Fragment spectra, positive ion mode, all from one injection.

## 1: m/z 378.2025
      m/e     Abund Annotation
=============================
 235.1441       100 C13H19N2O2+ (loss of C6H9NO3)
 116.0702        89 C5H10NO2+
 136.0753        88 C8H10NO+
 263.1388        42 C14H19N2O3+ (loss of C5H9NO2)
 279.1348        20 C14H19N2O4+ (loss of C5H9NO)
 236.1473        12
 137.0781         7
 264.1425         6
 117.0737         4
 119.0490         4  C8H7O+
Result: [M+H]+ of C19H27N3O5; probably Tyr-Val-Pro, CC(C)C(NC(=O)C(N)Cc1ccc(O)cc1)C(=O)N1CCCC1C(=O)O or a near isomer. Likely class: Carboxylic acids and derivatives. Estimated probability 0.70. Eluted at 84 s.
Chance of each structure for C19H27N3O5 [M+H]+: Tyr-Val-Pro, CC(C)C(NC(=O)C(N)Cc1ccc(O)cc1)C(=O)N1CCCC1C(=O)O 70% | Val-Tyr-Pro, CC(C)C(N)C(=O)NC(Cc1ccc(O)cc1)C(=O)N1CCCC1C(=O)O 12% | something else 18%

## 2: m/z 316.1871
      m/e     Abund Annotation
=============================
 116.0701       100 C5H10NO2+
 173.1288        81 C8H17N2O2+ (loss of C6H9NO3)
 201.1240        30 C9H17N2O3+ (loss of C5H9NO2)
  86.0957        22 C5H12N+
 130.0643        16 C9H8N+ (loss of C5H18N2O5)
 298.1199        11
 270.1221        10
 117.0735         8
 174.1309         8
 132.0805         5 C9H10N+ (loss of C5H16N2O5)
 128.1075         4 C7H14NO+ (loss of C7H12N2O4)
 229.1524         3
Result: C14H26N3O5+; most likely C14H25N3O5 as [M+H]+. No structure assigned. Likely class: Carboxylic acids and derivatives. Estimated probability 0.96. Eluted at 84 s.
Chance of each structure for C14H25N3O5 [M+H]+: Ser-Ile-Pro, CCC(C)C(NC(=O)C(N)CO)C(=O)N1CCCC1C(=O)O 22% | Ser-Leu-Pro, CC(C)CC(NC(=O)C(N)CO)C(=O)N1CCCC1C(=O)O 17% | something else 61%

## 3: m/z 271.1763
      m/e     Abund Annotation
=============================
  86.0962       100 C5H12N+ (loss of C7H11N3O3)
 186.1240        40 C8H16N3O2+ (loss of C4H7NO)
 175.1185        25 C6H15N4O2+ (loss of C6H8O)
 127.0870        16 C6H11N2O+ (loss of C6H12N2O2)
 112.0760        16 C6H10NO+ (loss of C6H13N3O2)
 143.1167        10 C7H15N2O+ (loss of C5H8N2O2)
  87.0996         9
 155.0816         7 C7H11N2O2+ (loss of C5H12N2O)
  84.0787         6
 171.1122         6 C8H15N2O2+ (loss of C4H8N2O)
 169.1299         5
 116.0705         5 C5H10NO2+ (loss of C7H13N3O)
 176.1213         4
 142.0983         3
 114.0991         3
Result: C12H23N4O3+; most likely C12H22N4O3 as [M+H]+. No structure assigned. A better scan would help confirm this. Estimated probability 0.79. Eluted at 85 s.
Chance of each structure for C12H22N4O3 [M+H]+: CC(C)CC1NC(=O)C(CCCNC(N)=O)NC1=O 39% | something else 61%

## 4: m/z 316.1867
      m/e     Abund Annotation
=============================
 116.0706       100 C5H10NO2+
 173.1285        84 C8H17N2O2+ (loss of C6H9NO3)
  86.0955        26 C5H12N+
 201.1237        17 C9H17N2O3+ (loss of C5H9NO2)
 130.0649        16 C9H8N+ (loss of C5H18N2O5)
 270.1255        11
 298.1188        10
 132.0800         7 C9H10N+ (loss of C5H16N2O5)
 159.0919         6 C10H11N2+ (loss of C4H15NO5)
 117.0723         5
 174.1322         3
 128.1082         3
 229.1555         3
Result: C14H26N3O5+; most likely C14H25N3O5 as [M+H]+. No structure assigned. Likely class: Carboxylic acids and derivatives. Estimated probability 0.96. Eluted at 85 s.
Chance of each structure for C14H25N3O5 [M+H]+: Ser-Ile-Pro, CCC(C)C(NC(=O)C(N)CO)C(=O)N1CCCC1C(=O)O 22% | Ser-Leu-Pro, CC(C)CC(NC(=O)C(N)CO)C(=O)N1CCCC1C(=O)O 17% | something else 61%

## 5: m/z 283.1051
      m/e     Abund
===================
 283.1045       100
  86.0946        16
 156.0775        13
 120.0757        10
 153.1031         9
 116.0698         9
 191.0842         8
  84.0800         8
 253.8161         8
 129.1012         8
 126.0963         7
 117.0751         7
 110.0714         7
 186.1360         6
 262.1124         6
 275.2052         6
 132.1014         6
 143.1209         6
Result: The ion is C14H16N2NaO3+. This ion alone may not settle the call. Eluted at 86 s.

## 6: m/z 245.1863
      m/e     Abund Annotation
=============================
 245.1864       100 C12H25N2O3+ precursor
  84.0803        68 C5H10N+ (loss of C7H15NO3)
 129.1023        52 C6H13N2O+ (loss of C6H12O2)
 147.1119        50 C6H15N2O2+ (loss of C6H10O)
 130.0842        36
  86.0963        20 C5H12N+ (loss of C7H13NO3)
  85.0840        19
 182.1549        17
  99.0817        17
 188.0698        14
 130.1036        13
 181.0949        13
 185.1090        10
 101.1075         9 C5H13N2+ (loss of C7H12O3)
 120.0809         8 C8H10N+ (loss of C4H15NO3)
 228.1553         8
 210.1674         7
 225.1077         6
Result: C12H25N2O3+; most likely C12H24N2O3 as [M+H]+. No structure assigned. Likely class: Carboxylic acids and derivatives. A better scan would help confirm this. Estimated probability 0.90. Eluted at 87 s.
Chance of each structure for C12H24N2O3 [M+H]+: Leucylleucine, CC(C)CC(N)C(=O)NC(CC(C)C)C(=O)O 9% | H-Leu-Ile-OH, CCC(C)C(NC(=O)C(N)CC(C)C)C(=O)O 6% | H-Ile-Leu-OH, CCC(C)C(N)C(=O)NC(CC(C)C)C(=O)O 3% | something else 82%

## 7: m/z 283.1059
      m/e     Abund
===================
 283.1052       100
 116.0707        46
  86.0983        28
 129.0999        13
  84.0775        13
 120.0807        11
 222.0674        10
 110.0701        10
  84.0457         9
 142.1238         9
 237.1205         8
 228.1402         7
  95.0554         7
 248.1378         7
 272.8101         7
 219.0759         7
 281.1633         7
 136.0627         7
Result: The ion is C14H16N2NaO3+. This ion alone may not settle the call. Eluted at 87 s.

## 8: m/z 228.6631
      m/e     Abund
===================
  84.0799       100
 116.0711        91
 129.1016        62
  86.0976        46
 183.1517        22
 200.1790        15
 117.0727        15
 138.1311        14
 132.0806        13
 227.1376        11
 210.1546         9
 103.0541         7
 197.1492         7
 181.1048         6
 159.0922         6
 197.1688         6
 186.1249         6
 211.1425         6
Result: No confident match or formula. Eluted at 87 s.

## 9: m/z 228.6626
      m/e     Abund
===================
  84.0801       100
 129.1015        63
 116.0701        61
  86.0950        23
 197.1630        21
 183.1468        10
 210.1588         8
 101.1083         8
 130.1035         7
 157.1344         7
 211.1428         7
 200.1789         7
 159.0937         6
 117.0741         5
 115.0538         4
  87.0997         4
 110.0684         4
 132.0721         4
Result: Unknown. Eluted at 88 s.

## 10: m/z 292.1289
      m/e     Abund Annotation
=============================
 188.0693       100 C11H10NO2+ (loss of C3H8N2O2)
 205.0964        51 C11H13N2O2+ (loss of C3H5NO2)
 146.0590        41 C9H8NO+ (loss of C5H10N2O3)
 292.1277        15 C14H18N3O4+ precursor
 246.1227        14 C13H16N3O2+ (loss of CH2O2)
 118.0637        14 C8H8N+ (loss of C6H10N2O4)
 132.0807        13 C9H10N+ (loss of C5H8N2O4)
 189.0758        13
 159.0900        12
 144.0789        11
 115.0506         9 C4H7N2O2+ (loss of C10H11NO2)
 206.0990         9
 170.0591         8 C11H8NO+ (loss of C3H10N2O3)
 130.0639         6 C9H8N+ (loss of C5H10N2O4)
 245.0912         5 C13H13N2O3+ (loss of CH5NO)
 274.1179         4 C14H16N3O3+ (loss of H2O)
 187.0914         4
 158.0814         3
Result: [M+H]+ of C14H17N3O4; probably NC(CO)C(=O)NC(Cc1c[nH]c2ccccc12)C(=O)O or a near isomer. Likely class: Carboxylic acids and derivatives. Estimated probability 0.71. Eluted at 88 s.
Chance of each structure for C14H17N3O4 [M+H]+: NC(CO)C(=O)NC(Cc1c[nH]c2ccccc12)C(=O)O 71% | something else 29%

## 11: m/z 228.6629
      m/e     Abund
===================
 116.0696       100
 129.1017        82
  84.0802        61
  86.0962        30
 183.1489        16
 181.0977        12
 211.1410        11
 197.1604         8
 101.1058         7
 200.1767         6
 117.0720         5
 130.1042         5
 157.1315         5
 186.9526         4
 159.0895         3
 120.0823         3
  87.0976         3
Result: No annotation. Eluted at 89 s.

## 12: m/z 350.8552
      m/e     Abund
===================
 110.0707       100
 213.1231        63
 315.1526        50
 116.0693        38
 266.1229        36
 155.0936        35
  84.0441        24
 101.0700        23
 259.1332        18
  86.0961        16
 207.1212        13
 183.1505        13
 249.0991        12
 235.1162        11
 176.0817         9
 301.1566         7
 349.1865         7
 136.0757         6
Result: Small ions: 116.0693 C5H10NO2+, 101.0700 C4H9N2O+, 86.0961 C5H12N+, 84.0441 C4H6NO+. Eluted at 90 s.

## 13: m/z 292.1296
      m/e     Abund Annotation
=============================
 188.0705       100 C11H10NO2+ (loss of C3H8N2O2)
 205.0963        88 C11H13N2O2+ (loss of C3H5NO2)
 146.0604        71 C9H8NO+ (loss of C5H10N2O3)
 144.0815        22 C10H10N+ (loss of C4H8N2O4)
 159.0939        22
 246.1235        19 C13H16N3O2+ (loss of CH2O2)
 189.0756        18
 130.0662        17
 132.0803        16 C9H10N+ (loss of C5H8N2O4)
 170.0598        14 C11H8NO+ (loss of C3H10N2O3)
 118.0647        14 C8H8N+ (loss of C6H10N2O4)
 143.0726        10
 142.0671         8
 206.1010         8
 115.0530         8 C9H7+ (loss of C5H11N3O4)
 247.1240         7
 187.0887         6
  85.0369         5
Result: [M+H]+ of C14H17N3O4; probably NC(CO)C(=O)NC(Cc1c[nH]c2ccccc12)C(=O)O or a near isomer. Likely class: Carboxylic acids and derivatives. Estimated probability 0.72. Eluted at 90 s.
Chance of each structure for C14H17N3O4 [M+H]+: NC(CO)C(=O)NC(Cc1c[nH]c2ccccc12)C(=O)O 72% | NC(COC(=O)C(N)Cc1c[nH]c2ccccc12)C(=O)O 4% | something else 24%

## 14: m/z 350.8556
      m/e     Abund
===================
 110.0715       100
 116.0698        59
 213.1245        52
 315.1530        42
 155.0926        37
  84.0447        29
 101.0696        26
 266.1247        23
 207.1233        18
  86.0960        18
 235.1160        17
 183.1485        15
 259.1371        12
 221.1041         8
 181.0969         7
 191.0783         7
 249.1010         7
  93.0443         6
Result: Small ions: 116.0698 C5H10NO2+, 101.0696 C4H9N2O+, 93.0443 C5H5N2+, 86.0960 C5H12N+, 84.0447 C4H6NO+. Eluted at 90 s.

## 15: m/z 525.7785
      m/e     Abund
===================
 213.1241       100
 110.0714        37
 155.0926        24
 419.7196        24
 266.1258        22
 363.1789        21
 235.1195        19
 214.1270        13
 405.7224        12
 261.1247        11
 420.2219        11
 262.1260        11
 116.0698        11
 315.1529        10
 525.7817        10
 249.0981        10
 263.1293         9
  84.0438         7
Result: Small ions: 116.0698 C5H10NO2+, 84.0438 C4H6NO+. Eluted at 91 s.

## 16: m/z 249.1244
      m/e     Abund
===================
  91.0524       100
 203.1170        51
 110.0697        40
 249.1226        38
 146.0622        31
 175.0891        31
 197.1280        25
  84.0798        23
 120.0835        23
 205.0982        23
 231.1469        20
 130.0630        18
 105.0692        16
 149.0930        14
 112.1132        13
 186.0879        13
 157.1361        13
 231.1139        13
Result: The ion is C13H17N2O3+. A better scan would help confirm this. Eluted at 91 s.

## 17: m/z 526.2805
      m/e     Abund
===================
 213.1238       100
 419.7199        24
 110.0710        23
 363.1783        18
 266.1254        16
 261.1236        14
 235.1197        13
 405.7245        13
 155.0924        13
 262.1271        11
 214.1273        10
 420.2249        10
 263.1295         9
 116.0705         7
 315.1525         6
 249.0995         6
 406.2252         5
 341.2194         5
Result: Small ions: 116.0705 C5H10NO2+. Eluted at 91 s.

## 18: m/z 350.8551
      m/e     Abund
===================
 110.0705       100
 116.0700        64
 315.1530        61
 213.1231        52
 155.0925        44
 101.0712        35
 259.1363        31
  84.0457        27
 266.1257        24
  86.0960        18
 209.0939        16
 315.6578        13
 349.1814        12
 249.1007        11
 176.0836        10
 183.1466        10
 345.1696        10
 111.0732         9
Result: Small ions: 116.0700 C5H10NO2+, 101.0712 C4H9N2O+, 86.0960 C5H12N+. Eluted at 91 s.

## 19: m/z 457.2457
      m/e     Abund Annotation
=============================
 261.1239       100 C14H17N2O3+ (loss of C10H16N2O2)
 197.1283        59 C10H17N2O2+
 136.0757        13 C8H10NO+
 262.1272        13
 155.0810         7 C7H11N2O2+
 198.1326         6
 107.0488         6  C7H7O+
 154.0742         5
 169.1328         3
Result: [M+H]+ of C24H32N4O5; a weak lead is Mabetailiamide, CC(C)C1NC(=O)C2CCCN2C(=O)C(Cc2ccc(O)cc2)NC(=O)C2CCCN2C1=O or something close to it. Likely class: Carboxylic acids and derivatives. Estimated probability 0.60. Eluted at 92 s.
Chance of each structure for C24H32N4O5 [M+H]+: Mabetailiamide, CC(C)C1NC(=O)C2CCCN2C(=O)C(Cc2ccc(O)cc2)NC(=O)C2CCCN2C1=O 60% | something else 40%

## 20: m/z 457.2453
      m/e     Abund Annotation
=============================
 261.1235       100 C14H17N2O3+ (loss of C10H16N2O2)
 197.1284        57 C10H17N2O2+
 136.0753        20 C8H10NO+
 262.1266        15
 155.0812         8 C7H11N2O2+
 198.1315         7
 154.0735         7
 107.0493         6  C7H7O+
 169.1329         4 C9H17N2O+
 233.1279         4
Result: [M+H]+ of C24H32N4O5; a weak lead is Mabetailiamide, CC(C)C1NC(=O)C2CCCN2C(=O)C(Cc2ccc(O)cc2)NC(=O)C2CCCN2C1=O or something close to it. Estimated probability 0.60. Eluted at 92 s.
Chance of each structure for C24H32N4O5 [M+H]+: Mabetailiamide, CC(C)C1NC(=O)C2CCCN2C(=O)C(Cc2ccc(O)cc2)NC(=O)C2CCCN2C1=O 60% | something else 40%

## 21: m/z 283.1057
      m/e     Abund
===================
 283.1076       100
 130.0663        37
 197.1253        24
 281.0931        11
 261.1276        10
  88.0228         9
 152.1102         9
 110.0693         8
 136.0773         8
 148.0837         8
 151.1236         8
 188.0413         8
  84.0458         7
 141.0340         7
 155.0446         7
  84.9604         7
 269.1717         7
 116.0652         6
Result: Not annotated. Eluted at 93 s.

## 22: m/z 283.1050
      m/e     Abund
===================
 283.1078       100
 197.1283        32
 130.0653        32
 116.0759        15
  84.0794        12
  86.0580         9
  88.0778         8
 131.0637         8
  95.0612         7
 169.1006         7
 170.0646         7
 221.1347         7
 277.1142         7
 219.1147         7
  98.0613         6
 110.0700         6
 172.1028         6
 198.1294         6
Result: Small ions: 169.1006 C13H13+, 130.0653 C9H8N+, 95.0612 C5H7N2+, 84.0794 C5H10N+. Eluted at 94 s.

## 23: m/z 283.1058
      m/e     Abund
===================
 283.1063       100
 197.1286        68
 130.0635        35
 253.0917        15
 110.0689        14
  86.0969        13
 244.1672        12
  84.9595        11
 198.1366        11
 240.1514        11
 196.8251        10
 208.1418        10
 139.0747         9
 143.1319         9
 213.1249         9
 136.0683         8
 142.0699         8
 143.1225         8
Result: The ion is C14H16N2NaO3+. This ion alone may not settle the call. Eluted at 96 s.

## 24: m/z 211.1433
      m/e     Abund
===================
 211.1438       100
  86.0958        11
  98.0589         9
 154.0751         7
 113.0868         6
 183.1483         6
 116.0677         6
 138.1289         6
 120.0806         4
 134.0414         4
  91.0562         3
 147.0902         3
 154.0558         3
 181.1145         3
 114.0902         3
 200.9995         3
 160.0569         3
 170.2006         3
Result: [M+H]+ of C11H18N2O2; a weak lead is Cyclo(proline-leucine), CC(C)CC1NC(=O)C2CCCN2C1=O or something close to it. Eluted at 98 s.

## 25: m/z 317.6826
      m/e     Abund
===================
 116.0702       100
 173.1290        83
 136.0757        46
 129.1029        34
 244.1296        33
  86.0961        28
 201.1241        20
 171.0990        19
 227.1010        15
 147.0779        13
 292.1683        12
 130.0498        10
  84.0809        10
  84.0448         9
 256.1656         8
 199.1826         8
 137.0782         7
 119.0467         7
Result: Small ions: 116.0702 C5H10NO2+, 86.0961 C5H12N+, 84.0809 C5H10N+, 84.0448 C4H6NO+. Eluted at 99 s.

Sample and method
Organism listed for the study: Homo sapiens
Acquired on: maXis
Study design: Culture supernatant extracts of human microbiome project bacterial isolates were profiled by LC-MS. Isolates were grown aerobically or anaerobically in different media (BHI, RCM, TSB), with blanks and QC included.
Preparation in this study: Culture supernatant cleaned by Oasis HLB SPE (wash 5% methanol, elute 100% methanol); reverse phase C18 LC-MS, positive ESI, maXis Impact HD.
Run details: strain: Clostridium aldenense WAL-18727; extract: SPE, 100% methanol elution; method: C18 reverse phase, positive ESI, maXis Impact HD; material: culture supernatant; medium: tryptic soy broth; setting: anaerobic
Study: HMP cultures full set
Accession: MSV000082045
